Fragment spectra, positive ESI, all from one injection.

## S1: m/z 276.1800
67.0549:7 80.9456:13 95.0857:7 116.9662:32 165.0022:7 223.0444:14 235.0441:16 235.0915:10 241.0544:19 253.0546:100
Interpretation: Small ions: 95.0857 C7H11+, 67.0549 C5H7+. Formula: undetermined. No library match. RT 243 s.

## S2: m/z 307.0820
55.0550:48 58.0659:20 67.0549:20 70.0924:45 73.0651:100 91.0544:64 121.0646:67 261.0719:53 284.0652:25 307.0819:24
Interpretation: Tentative composition C16H11N4O3+. A better scan would help confirm this. RT 258 s.

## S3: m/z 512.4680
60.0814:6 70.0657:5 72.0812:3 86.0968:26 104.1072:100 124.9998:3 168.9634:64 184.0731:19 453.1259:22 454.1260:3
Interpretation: Small ions: 104.1072 C5H14NO+, 86.0968 C5H12N+, 70.0657 C4H8N+, 60.0814 C3H10N+. Formula: undetermined. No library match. RT 242 s.

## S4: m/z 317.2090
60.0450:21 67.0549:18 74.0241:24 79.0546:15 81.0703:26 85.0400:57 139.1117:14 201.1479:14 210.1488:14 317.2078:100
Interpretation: Small ions: 85.0400 C3H5N2O+, 81.0703 C6H9+, 79.0546 C6H7+, 74.0241 C2H4NO2+, 67.0549 C5H7+, 60.0450 C2H6NO+. Formula: undetermined. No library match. RT 257 s.

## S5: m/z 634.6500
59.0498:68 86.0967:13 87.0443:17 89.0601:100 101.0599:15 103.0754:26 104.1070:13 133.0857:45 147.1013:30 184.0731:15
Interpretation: Small ions: 104.1070 C5H14NO+, 89.0601 C4H9O2+, 87.0443 C4H7O2+, 86.0967 C5H12N+, 59.0498 C3H7O+. Formula: undetermined. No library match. RT 269 s.

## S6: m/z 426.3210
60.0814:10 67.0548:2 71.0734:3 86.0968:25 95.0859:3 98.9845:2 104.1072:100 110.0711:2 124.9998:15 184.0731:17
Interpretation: Small ions: 104.1072 C5H14NO+, 86.0968 C5H12N+, 60.0814 C3H10N+. Formula: undetermined. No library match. RT 253 s.

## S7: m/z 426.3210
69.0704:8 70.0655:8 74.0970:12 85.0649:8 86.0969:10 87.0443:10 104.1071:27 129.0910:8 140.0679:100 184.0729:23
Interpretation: Tentative composition C24H44NO5+. A better scan would help confirm this. Some main peaks are unassigned, so the spectrum may be mixed. RT 280 s.

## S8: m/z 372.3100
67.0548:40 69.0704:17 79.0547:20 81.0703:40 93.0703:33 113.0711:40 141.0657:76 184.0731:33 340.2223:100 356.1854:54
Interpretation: Small ions: 113.0711 C5H9N2O+, 93.0703 C7H9+, 81.0703 C6H9+, 79.0547 C6H7+, 69.0704 C5H9+, 67.0548 C5H7+. Formula: undetermined. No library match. RT 273 s.

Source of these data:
Organism: Papio
MS platform: Q Exactive
Preparation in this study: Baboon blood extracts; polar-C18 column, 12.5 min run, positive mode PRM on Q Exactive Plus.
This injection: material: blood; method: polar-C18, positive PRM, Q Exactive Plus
Project: Massive UTEP BB Pos PRM 04192019
